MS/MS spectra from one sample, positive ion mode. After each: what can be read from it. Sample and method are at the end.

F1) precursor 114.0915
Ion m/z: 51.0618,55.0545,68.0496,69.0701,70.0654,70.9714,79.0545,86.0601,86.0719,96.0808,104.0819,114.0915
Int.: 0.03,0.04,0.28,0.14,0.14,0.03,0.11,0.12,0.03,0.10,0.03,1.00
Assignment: Ion formula C6H12NO+; adduct and structure open. Estimated probability 1.00. The spectrum may be mixed. tR 9.3 min. Energy setting: 57.
Ranked candidates: Aminocaproic acid, NCCCCCC(=O)O as [M+H-H2O]+, p=0.28; Caprolactam, OC1=NCCCCC1 as [M+H]+, p=0.17; Leucine, CC(C)CC(N)C(=O)O as [M+H-H2O]+, p=0.03; other, p=0.52
Annotated peaks: 114.0915: C6H12NO+ precursor; 96.0808: C6H10N+ (loss of H2O); 86.0601: C4H8NO+ (loss of C2H4); 79.0545: C6H7+ (loss of H2O + NH3); 70.0654: C4H8N+ (loss of C2H4O); 69.0701: C5H9+ (loss of CH3NO); 68.0496: C4H6N+ (loss of C2H6O); 55.0545: C4H7+ (loss of C2H5NO)

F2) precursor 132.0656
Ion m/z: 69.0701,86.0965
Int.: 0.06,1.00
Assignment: Tentative composition C5H10NO3+. Much of the strong signal is not assigned to this ion. The spectrum may be mixed. tR 8.3 min. Energy setting: 57.

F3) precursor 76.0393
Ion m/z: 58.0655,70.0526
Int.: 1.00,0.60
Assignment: Tentative composition C2H6NO2+. This scan alone may not settle the call. tR 8.5 min. Energy setting: 57.

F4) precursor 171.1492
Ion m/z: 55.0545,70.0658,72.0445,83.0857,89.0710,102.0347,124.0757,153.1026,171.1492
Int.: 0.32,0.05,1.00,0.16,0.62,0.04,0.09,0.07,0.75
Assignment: Likely formula C9H18N2O ([M+H]+, ion C9H19N2O+). Estimated probability 0.89. tR 7.3 min. Energy setting: 57.
Ranked candidates for C9H18N2O [M+H]+: 3-Cyclohexyl-1,1-dimethylurea, CN(C)C(=O)NC1CCCCC1, p=0.28; other, p=0.72
Annotated peaks: 171.1492: C9H19N2O+ precursor; 89.0710: C3H9N2O+ (loss of C6H10); 83.0857: C6H11+ (loss of C3H8N2O); 72.0445: C3H6NO+ (loss of C6H13N); 70.0658: C4H8N+; 55.0545: C4H7+

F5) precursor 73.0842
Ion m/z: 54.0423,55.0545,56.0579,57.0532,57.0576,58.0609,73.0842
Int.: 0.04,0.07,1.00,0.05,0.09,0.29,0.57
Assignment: Ion formula C4H10N+; adduct and structure open. The selected precursor is its M+1 isotope peak. tR 7.8 min. Energy setting: 57.

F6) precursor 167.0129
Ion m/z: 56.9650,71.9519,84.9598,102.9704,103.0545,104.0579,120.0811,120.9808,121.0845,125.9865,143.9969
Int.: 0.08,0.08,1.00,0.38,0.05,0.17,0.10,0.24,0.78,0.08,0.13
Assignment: No confident formula. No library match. tR 10.6 min. Energy setting: 57.

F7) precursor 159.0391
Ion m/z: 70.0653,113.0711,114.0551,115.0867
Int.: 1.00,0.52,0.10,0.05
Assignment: No confident formula. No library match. The spectrum may be mixed. tR 8.8 min. Energy setting: 57.

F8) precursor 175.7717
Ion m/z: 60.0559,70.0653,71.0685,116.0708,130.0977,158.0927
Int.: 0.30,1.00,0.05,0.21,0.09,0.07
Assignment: No confident formula. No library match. The spectrum may be mixed. tR 9.5 min. Energy setting: 57.

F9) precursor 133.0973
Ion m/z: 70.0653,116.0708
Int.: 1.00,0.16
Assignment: [M+H]+ of C5H12N2O2, probably Ornithine, NCCCC(N)C(=O)O. Estimated probability 0.83. tR 8.8 min. Energy setting: 57.
Ranked candidates for C5H12N2O2 [M+H]+: Ornithine, NCCCC(N)C(=O)O, p=0.83; other, p=0.17
Annotated peaks: 116.0708: C5H10NO2+ (loss of NH3); 70.0653: C4H8N+ (loss of CH5NO2)

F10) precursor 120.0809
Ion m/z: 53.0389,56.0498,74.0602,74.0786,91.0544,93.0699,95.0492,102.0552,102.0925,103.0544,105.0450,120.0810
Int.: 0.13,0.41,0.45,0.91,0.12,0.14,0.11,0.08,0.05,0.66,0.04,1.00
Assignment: Ion formula C8H10N+; adduct and structure open. May be an in-source fragment. The spectrum may be mixed. tR 9.8 min. Energy setting: 57.

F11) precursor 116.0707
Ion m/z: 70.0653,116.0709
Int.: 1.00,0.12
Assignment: Best structure, with high confidence: Proline, O=C(O)C1CCCN1 (C5H9NO2, [M+H]+). Class: Carboxylic acids and derivatives. Estimated probability 0.92. tR 12.0 min. Energy setting: 57.
Ranked candidates for C5H9NO2 [M+H]+: Proline, O=C(O)C1CCCN1, p=0.92; other, p=0.08
Annotated peaks: 116.0709: C5H10NO2+ precursor; 70.0653: C4H8N+ pyrrolinium (proline/pyrrolidine immonium)

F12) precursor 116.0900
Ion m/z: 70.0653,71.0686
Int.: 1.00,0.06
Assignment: Ion formula C5H11N2O+; adduct and structure open. Class: Carboxylic acids and derivatives. The selected precursor is its M+1 isotope peak. Estimated probability 0.98. The spectrum may be mixed. tR 8.8 min. Energy setting: 57.

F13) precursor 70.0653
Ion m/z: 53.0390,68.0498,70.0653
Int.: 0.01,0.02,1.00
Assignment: Ion formula C4H8N+; adduct and structure open. May be an in-source fragment. tR 10.0 min. Energy setting: 57.

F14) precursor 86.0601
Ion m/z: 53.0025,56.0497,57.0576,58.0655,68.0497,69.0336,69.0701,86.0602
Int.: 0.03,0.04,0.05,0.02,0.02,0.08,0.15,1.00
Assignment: Likely formula C4H7NO ([M+H]+, ion C4H8NO+). Estimated probability 0.95. The spectrum may be mixed. tR 8.8 min. Energy setting: 57.
Ranked candidates: 2-Pyrrolidinone, OC1=NCCC1 as [M+H]+, p=0.12; gamma-Aminobutyric acid, NCCCC(=O)O as [M+H-H2O]+, p=0.04; other, p=0.84
Annotated peaks: 86.0602: C4H8NO+ precursor; 69.0336: C4H5O+ (loss of NH3); 68.0497: C4H6N+ (loss of H2O); 58.0655: C3H8N+ (loss of CO); 56.0497: C3H6N+ (loss of CH2O)

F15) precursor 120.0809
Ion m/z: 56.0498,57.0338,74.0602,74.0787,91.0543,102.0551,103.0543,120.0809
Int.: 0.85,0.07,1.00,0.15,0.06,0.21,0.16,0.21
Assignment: Ion formula C8H10N+; adduct and structure open. May be an in-source fragment. The spectrum may be mixed. tR 8.4 min. Energy setting: 57.

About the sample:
Study organism: Eggerthella lenta
Mass spectrometer: Thermo Q Exactive HF hybrid Orbitrap
Sample: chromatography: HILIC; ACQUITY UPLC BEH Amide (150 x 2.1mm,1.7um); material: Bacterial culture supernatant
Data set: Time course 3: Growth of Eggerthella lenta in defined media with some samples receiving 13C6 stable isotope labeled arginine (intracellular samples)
